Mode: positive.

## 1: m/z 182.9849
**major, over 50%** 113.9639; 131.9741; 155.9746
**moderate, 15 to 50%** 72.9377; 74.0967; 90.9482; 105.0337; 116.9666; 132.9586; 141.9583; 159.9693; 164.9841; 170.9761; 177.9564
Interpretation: Reads as inorganic or metal-containing ion. RT 1.6 min.

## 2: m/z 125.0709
**major, over 50%** 125.0708 [C6H9N2O+ precursor]
**moderate, 15 to 50%** 96.0685
**minor, up to 15%** 52.9552; 55.0547 [C4H7+]; 66.0344 [C4H4N+]; 69.0704 [C5H9+]; 79.0547; 80.0499 [C5H6N+]; 81.0700; 95.0605 [C5H7N2+]; 97.0648; 107.0493; 107.0605 [C6H7N2+]; 119.9618
Interpretation: Likely formula C6H8N2O ([M+H]+, ion C6H9N2O+). RT 1.6 min.

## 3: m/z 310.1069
**major, over 50%** 238.0856 [C15H12NO2+]; 282.0754 [C16H12NO4+]; 310.1065 [C18H16NO4+ precursor]
**minor, up to 15%** 127.9702; 146.9176; 210.0542 [C13H8NO2+]; 210.0898; 258.1969
Interpretation: Ion formula probably C18H16NO4+. RT 1.6 min.

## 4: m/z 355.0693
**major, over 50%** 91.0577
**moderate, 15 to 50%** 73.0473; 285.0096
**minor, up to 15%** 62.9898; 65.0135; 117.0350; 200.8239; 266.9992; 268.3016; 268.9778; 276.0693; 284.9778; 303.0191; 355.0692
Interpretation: Reads as siloxane background ion. RT 1.6 min.

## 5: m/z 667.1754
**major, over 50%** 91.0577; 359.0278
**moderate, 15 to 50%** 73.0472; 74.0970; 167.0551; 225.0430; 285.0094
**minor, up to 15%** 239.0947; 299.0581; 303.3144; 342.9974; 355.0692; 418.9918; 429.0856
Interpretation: Reads as siloxane background ion. RT 1.6 min.

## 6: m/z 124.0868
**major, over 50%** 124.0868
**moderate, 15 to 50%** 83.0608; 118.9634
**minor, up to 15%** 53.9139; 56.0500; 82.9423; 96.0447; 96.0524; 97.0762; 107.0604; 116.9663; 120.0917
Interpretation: The ion is C6H10N3+. RT 1.6 min.

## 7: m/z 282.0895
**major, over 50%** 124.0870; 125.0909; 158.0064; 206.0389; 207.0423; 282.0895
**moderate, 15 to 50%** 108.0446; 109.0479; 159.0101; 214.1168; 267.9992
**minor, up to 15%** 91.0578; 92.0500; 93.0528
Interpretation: Low-mass fragments fit 124.0870 C6H10N3+, 108.0446 C6H6NO+, 92.0500 C6H6N+. Formula: undetermined. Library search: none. RT 1.6 min.

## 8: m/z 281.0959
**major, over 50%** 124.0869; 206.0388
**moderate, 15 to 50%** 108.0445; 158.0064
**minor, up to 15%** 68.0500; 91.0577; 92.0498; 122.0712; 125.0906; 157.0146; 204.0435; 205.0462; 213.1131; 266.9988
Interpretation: Low-mass fragments fit 108.0445 C6H6NO+, 92.0498 C6H6N+. Formula: undetermined. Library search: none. RT 1.7 min.

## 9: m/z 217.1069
**major, over 50%** 111.0443 [C6H7O2+]; 155.0701 [C8H11O3+]; 173.0807 [C8H13O4+]
**moderate, 15 to 50%** 83.0495 [C5H7O+]; 101.0599 [C5H9O2+]; 129.0545 [C6H9O3+]; 217.1068 [C10H17O5+ precursor]
**minor, up to 15%** 55.0549 [C4H7+]; 85.0651; 89.0235; 89.0602 [C4H9O2+]; 113.0594; 127.0752 [C7H11O2+]; 199.0954
Interpretation: [M+H]+ of C10H16O5; best candidate, uncertain: Lactone G (AA-DEG), O=C1CCCCC(=O)OCCOCCO1. RT 2.0 min.
Chance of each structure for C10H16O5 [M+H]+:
  Lactone G (AA-DEG), O=C1CCCCC(=O)OCCOCCO1 0.62
  other 0.38

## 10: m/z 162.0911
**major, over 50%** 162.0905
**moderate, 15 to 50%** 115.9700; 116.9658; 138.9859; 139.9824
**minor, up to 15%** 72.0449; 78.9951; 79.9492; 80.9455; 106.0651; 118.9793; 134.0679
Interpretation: Low-mass fragments fit 106.0651 C7H8N+, 72.0449 C3H6NO+. Formula: undetermined. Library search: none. RT 2.1 min.

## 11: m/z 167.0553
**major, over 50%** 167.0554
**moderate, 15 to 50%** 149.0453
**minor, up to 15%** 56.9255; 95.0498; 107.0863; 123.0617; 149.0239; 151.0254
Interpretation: Reads as siloxane background ion. RT 2.1 min.

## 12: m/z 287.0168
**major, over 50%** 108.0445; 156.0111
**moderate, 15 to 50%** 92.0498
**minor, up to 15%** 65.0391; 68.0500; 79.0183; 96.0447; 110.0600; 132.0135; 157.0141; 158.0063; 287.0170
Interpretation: Low-mass fragments fit 108.0445 C6H6NO+, 68.0500 C4H6N+. Formula: undetermined. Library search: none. RT 2.2 min.

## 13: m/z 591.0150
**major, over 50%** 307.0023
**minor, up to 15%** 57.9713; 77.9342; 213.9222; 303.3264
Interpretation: [2M+Na]+ of C10H9ClN4O2S, probably Sulfachloropyridazine, Nc1ccc(S(=O)(=O)Nc2ccc(Cl)nn2)cc1. Class: Benzene and substituted derivatives. Another ion of the same compound would help confirm this. RT 2.2 min.

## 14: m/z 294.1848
**major, over 50%** 58.0657 [C3H8N+ dimethyliminium]; 276.1743 [C20H22N+]
**moderate, 15 to 50%** 84.0811 [C5H10N+]; 191.0853 [C15H11+]; 205.1011 [C16H13+]; 216.0930 [C17H12+•]; 231.1166 [C18H15+]
**minor, up to 15%** 115.0540 [C9H7+]; 117.0699; 153.0694 [C12H9+]; 203.0860; 215.0851; 229.1006; 294.1841 [C20H24NO+ precursor]
Interpretation: [M+H]+ of C20H23NO, probably E-10-Hydroxyamitriptyline, CN(C)CCC=C1c2ccccc2CC(O)c2ccccc21. RT 2.3 min.
Chance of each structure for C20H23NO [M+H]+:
  E-10-Hydroxyamitriptyline, CN(C)CCC=C1c2ccccc2CC(O)c2ccccc21 0.72
  CN(C)CCCC1(O)c2ccccc2C=Cc2ccccc21 0.05
  other 0.23

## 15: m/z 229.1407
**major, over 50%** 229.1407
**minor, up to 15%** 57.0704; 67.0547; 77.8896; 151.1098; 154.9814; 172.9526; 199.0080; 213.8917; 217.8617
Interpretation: The ion is C10H22NaO4+. Another ion of the same compound would help confirm this. RT 2.3 min.

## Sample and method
Instrument: Q Exactive HF
Preparation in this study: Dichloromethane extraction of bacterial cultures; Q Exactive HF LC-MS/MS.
Study design: Three plant-growth-promoting Pseudomonas strains and their Tn5 mutants were extracted with dichloromethane and profiled by LC-MS/MS. The design compares mutants with wild types to identify metabolites controlled by the GacS/GacA two-component system.
Run type: pooled QC
Title: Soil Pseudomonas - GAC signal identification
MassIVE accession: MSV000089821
